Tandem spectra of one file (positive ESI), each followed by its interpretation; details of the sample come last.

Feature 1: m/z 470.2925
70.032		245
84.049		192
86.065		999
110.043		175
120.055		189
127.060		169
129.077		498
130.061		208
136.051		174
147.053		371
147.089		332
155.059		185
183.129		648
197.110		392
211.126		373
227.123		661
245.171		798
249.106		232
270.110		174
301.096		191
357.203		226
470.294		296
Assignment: Unassigned. Eluted at 1.9 min.

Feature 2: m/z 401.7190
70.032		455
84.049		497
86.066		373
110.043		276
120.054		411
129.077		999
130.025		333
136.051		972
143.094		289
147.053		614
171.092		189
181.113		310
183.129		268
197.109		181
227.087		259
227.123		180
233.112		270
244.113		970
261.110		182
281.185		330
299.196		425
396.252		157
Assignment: Small ions: 171.092 C11H11N2+. Eluted at 2.1 min.

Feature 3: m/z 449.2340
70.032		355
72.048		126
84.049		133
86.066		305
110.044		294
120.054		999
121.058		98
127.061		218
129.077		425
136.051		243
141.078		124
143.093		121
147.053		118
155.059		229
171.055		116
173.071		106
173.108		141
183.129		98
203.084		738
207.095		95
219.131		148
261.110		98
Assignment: Small ions: 173.108 C11H13N2+. Eluted at 2.3 min.

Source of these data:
Organism or sample type: Paenibacillus
MS platform: impact HD
Sample: material: bacterial culture extract; medium: Nutrient Broth; time: 48 h
Data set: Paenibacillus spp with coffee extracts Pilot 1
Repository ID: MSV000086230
